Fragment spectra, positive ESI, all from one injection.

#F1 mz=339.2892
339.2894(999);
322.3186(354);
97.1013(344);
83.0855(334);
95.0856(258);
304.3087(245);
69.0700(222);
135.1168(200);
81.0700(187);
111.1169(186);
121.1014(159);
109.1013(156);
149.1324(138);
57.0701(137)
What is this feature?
The ion is C21H39O3+. Class: Glycerolipids.
Peak formulas, by exact mass: 57.0701 C4H9+ | 69.0700 C5H9+ | 81.0700 C6H9+ | 83.0855 C6H11+ | 95.0856 C7H11+ | 97.1013 C7H13+ | 109.1013 C8H13+ | 111.1169 C8H15+ | 121.1014 C9H13+ | 135.1168 C10H15+ | 149.1324 C11H17+ loss of C10H22O3 | 339.2894 C21H39O3+ precursor

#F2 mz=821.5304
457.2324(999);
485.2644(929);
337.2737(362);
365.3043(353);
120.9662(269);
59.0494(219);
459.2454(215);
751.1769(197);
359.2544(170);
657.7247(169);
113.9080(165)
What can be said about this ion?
Tentative composition C44H79NaO10P+.
Peak formulas, by exact mass: 59.0494 C3H7O+ | 337.2737 C21H37O3+ | 359.2544 C21H36NaO3+ | 457.2324 C21H39NaO7P+ | 485.2644 C23H43NaO7P+

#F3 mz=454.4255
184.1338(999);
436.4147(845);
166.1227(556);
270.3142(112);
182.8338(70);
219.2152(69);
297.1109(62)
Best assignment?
Tentatively 10-(octadecylamino)-10-oxodecanoic acid, CCCCCCCCCCCCCCCCCCNC(=O)CCCCCCCCC(=O)O or a related isomer (C28H55NO3, [M+H]+). Class: Fatty Acyls.
Structure candidates for C28H55NO3 [M+H]+, most likely first: 10-(octadecylamino)-10-oxodecanoic acid, CCCCCCCCCCCCCCCCCCNC(=O)CCCCCCCCC(=O)O: 0.69 | none of these: 0.31
Peak formulas, by exact mass: 166.1227 C10H16NO+ | 184.1338 C10H18NO2+ | 436.4147 C28H54NO2+ loss of H2O

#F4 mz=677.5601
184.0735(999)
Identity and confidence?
Likely the lipid SM 32:0;O2 (C37H77N2O6P, [M+H]+).
Peak formulas, by exact mass: 184.0735 C5H15NO4P+

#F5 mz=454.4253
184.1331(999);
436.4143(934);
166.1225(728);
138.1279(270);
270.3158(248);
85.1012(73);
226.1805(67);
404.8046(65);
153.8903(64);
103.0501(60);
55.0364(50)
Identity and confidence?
Tentatively 10-(octadecylamino)-10-oxodecanoic acid, CCCCCCCCCCCCCCCCCCNC(=O)CCCCCCCCC(=O)O or a related isomer (C28H55NO3, [M+H]+). Class: Fatty Acyls.
Structure candidates for C28H55NO3 [M+H]+, most likely first: 10-(octadecylamino)-10-oxodecanoic acid, CCCCCCCCCCCCCCCCCCNC(=O)CCCCCCCCC(=O)O: 0.69 | none of these: 0.31
Peak formulas, by exact mass: 85.1012 C6H13+ | 138.1279 C9H16N+ | 166.1225 C10H16NO+ | 184.1331 C10H18NO2+ | 226.1805 C13H24NO2+ | 270.3158 C18H40N+ loss of C10H16O3 | 436.4143 C28H54NO2+ loss of H2O

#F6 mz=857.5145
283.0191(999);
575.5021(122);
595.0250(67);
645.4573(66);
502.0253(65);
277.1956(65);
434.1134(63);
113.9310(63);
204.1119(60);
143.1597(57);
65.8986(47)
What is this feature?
Likely formula C43H79O13P ([M+Na]+, ion C43H79NaO13P+). Class: Glycerophospholipids.
Peak formulas, by exact mass: 277.1956 C21H25+ | 283.0191 C6H13NaO9P+

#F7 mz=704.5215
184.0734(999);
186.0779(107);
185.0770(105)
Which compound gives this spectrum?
Likely formula C38H74NO8P ([M+H]+, ion C38H75NO8P+). Class: Glycerophospholipids.
Peak formulas, by exact mass: 184.0734 C5H15NO4P+

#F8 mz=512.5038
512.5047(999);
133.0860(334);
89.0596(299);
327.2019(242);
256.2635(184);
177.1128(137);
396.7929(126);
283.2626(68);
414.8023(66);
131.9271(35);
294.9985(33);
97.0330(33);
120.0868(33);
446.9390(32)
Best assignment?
Tentative composition C32H66NO3+. The call may need more than this one scan.
Peak formulas, by exact mass: 256.2635 C16H34NO+ | 283.2626 C18H35O2+ | 512.5047 C32H66NO3+ precursor

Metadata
Species: Homo sapiens
Mass spectrometer: Thermo Q Exactive Orbitrap
Strain: LNCaP AI
Material: LNCaP AI cells
Method: positive polarity, reversed-phase C18
Extract: butanol-methanol (1:1)
This injection: chromatography: Reversed phase; Acquity CSH C18 (100 x 2.1mm, 1.7um)
Study: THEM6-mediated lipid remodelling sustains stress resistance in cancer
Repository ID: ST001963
